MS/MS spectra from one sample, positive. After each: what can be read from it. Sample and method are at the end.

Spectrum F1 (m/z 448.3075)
Masse 76.039 Int. 39 "C2H6NO2+"
Masse 79.053 Int. 12 "C6H7+"
Masse 85.068 Int. 10
Masse 86.095 Int. 10 "C5H12N+"
Masse 131.083 Int. 12
Masse 133.065 Int. 23 "C9H9O+"
Masse 159.116 Int. 25 "C12H15+"
Masse 229.154 Int. 11
Masse 337.252 Int. 18 "C24H33O+"
Masse 355.266 Int. 20
Masse 412.285 Int. 16 "C26H38NO3+"
Masse 430.295 Int. 100 "C26H40NO4+"
Masse 431.298 Int. 16
Masse 448.305 Int. 30 "C26H42NO5+ precursor"
Interpretation: C26H42NO5+; most likely C26H41NO5 as [M+H]+. No structure assigned. Retention 3.3 min.
Chance of each structure: 7-oxo-glycolithocholate, CC(CCC(=O)NCC(=O)O)C1CCC2C3C(=O)CC4CC(O)CCC4(C)C3CCC12C as [M+H]+ 0.06; CC(CCC(=O)NCC(=O)O)C1CCC2C3CC(=O)C4CC(O)CCC4(C)C3CCC12C as [M+H]+ (in silico) 0.05; glycohyocholic acid, CC(CCC(=O)NCC(=O)O)C1CCC2C3C(O)C(O)C4CC(O)CCC4(C)C3CCC12C as [M+H-H2O]+ 0.04; other 0.85

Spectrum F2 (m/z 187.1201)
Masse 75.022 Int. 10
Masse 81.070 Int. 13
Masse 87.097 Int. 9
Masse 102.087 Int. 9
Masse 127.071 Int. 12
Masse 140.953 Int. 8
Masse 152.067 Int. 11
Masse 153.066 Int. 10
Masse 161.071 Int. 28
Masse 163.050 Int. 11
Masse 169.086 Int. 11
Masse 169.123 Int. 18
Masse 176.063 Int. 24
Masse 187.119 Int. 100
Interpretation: Best ion formula, uncertain: C10H16N2Na+. This ion alone may not settle the call. Retention 3.3 min.

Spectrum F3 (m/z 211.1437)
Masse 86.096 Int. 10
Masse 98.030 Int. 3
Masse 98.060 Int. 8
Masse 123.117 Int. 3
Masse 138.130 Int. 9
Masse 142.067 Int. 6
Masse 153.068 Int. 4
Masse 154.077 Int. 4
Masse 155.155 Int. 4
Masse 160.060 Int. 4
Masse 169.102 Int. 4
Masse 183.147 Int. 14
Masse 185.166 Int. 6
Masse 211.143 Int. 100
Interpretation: Composition C11H19N2O2+; not identified further. Retention 3.5 min.

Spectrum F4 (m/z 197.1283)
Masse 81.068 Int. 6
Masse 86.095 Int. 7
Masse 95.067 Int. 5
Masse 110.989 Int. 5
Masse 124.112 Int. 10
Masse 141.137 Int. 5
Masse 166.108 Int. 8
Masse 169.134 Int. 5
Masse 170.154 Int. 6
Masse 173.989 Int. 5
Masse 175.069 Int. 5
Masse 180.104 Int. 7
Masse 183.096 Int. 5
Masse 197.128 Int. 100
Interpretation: C10H17N2O2+; most likely C10H16N2O2 as [M+H]+. No structure assigned. Retention 3.2 min.

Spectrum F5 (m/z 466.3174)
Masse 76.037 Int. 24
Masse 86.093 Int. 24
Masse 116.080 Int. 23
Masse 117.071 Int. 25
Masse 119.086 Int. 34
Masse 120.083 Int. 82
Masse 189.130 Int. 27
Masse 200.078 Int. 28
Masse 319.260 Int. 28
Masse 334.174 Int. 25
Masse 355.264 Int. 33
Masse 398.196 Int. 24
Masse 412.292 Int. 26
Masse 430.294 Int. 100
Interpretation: Best ion formula, uncertain: C26H44NO6+. Retention 3.1 min.

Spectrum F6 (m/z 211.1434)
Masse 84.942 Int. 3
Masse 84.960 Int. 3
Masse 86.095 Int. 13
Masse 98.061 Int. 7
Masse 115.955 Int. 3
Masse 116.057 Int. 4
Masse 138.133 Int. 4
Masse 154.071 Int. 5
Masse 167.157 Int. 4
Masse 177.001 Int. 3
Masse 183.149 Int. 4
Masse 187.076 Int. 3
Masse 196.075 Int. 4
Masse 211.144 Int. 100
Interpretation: [M+H]+ of C11H18N2O2; a weak lead is Cyclo(proline-leucine), CC(C)CC1NC(=O)C2CCCN2C1=O or something close to it. Retention 3.6 min.

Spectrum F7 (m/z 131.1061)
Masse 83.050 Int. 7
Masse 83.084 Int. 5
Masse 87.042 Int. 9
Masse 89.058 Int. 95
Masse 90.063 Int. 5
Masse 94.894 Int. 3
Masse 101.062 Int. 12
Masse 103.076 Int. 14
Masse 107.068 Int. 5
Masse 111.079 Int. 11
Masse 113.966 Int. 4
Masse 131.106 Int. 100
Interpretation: Composition C7H15O2+; not identified further. A better scan would help confirm this. Retention 3.2 min.

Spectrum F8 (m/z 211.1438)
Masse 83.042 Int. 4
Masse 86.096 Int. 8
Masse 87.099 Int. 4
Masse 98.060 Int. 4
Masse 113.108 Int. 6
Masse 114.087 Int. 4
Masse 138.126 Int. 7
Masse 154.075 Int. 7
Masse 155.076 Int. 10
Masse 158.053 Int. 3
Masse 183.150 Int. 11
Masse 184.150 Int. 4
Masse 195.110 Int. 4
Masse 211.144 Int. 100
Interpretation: Composition C11H19N2O2+; not identified further. Retention 3.3 min.

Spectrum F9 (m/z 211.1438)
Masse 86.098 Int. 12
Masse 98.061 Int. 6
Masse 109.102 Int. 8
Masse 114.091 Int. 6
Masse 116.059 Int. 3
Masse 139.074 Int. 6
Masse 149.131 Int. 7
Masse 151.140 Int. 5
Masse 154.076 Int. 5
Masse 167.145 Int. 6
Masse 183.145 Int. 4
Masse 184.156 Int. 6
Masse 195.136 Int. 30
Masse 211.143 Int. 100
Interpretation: Best ion formula, uncertain: C11H19N2O2+. Retention 3.7 min.

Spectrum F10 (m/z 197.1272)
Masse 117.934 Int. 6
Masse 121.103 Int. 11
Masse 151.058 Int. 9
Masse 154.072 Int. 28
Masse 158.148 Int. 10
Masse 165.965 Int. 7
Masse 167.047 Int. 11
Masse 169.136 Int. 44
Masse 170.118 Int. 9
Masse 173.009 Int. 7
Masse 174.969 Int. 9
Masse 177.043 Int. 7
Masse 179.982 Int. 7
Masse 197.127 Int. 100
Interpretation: Composition C10H17N2O2+; not identified further. A better scan would help confirm this. Retention 3.6 min.

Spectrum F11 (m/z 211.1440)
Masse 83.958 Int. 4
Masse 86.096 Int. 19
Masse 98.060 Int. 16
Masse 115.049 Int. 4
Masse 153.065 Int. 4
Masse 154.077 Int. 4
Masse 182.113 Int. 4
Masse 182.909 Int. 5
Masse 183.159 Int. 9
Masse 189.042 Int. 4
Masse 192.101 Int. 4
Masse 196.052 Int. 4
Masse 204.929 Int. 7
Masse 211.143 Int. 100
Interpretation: C11H19N2O2+; most likely C11H18N2O2 as [M+H]+. No structure assigned. Retention 3.6 min.

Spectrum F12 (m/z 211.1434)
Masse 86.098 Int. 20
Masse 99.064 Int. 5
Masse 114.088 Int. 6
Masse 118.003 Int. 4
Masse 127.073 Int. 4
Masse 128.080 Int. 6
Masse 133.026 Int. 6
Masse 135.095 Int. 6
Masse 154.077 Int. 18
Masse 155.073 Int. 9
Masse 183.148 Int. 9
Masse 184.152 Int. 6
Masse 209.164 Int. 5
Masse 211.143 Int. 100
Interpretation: C11H19N2O2+; most likely C11H18N2O2 as [M+H]+. No structure assigned. Retention 3.5 min.

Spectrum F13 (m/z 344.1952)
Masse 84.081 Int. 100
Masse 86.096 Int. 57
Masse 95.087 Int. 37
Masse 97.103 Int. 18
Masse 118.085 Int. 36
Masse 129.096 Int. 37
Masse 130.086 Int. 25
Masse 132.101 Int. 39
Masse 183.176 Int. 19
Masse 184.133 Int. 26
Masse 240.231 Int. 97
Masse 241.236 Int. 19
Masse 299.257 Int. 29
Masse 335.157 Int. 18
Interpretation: Fragments with one fitting formula: 118.085 C5H12NO2+, 86.096 C5H12N+, 84.081 C5H10N+. No formula scored well. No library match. Retention 3.5 min.

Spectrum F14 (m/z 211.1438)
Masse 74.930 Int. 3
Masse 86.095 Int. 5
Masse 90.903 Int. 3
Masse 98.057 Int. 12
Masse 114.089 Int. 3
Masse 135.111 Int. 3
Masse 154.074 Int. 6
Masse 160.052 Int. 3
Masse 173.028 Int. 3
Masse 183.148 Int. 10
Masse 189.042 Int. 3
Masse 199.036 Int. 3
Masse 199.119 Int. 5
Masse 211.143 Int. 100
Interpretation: Composition C11H19N2O2+; not identified further. Retention 3.5 min.

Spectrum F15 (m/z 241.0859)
Masse 81.095 Int. 3
Masse 125.036 Int. 2
Masse 127.053 Int. 4
Masse 136.070 Int. 1
Masse 151.054 Int. 5 "C12H7+"
Masse 152.061 Int. 13 "C12H8+•"
Masse 153.067 Int. 9
Masse 154.076 Int. 2
Masse 155.049 Int. 1
Masse 157.101 Int. 2
Masse 207.019 Int. 2
Masse 209.060 Int. 100 "C14H9O2+"
Masse 210.060 Int. 18
Masse 233.080 Int. 2
Interpretation: Likely Methyl 2-benzoylbenzoate, COC(=O)c1ccccc1C(=O)c1ccccc1 (C15H12O3, [M+H]+). Retention 3.6 min.
Chance of each structure for C15H12O3 [M+H]+: Methyl 2-benzoylbenzoate, COC(=O)c1ccccc1C(=O)c1ccccc1 0.77; other 0.23

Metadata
Source given for the study: Homo sapiens
Mass spectrometer: maXis
Study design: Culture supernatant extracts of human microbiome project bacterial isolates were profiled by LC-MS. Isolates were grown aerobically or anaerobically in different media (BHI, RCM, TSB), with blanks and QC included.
Sample: extract: SPE, 100% methanol elution; method: C18 reverse phase, positive ESI, maXis Impact HD; medium: reinforced clostridial medium; material: culture supernatant; setting: anaerobic; strain: Propionibacterium acnes HL030PA2
Dataset: HMP cultures full set
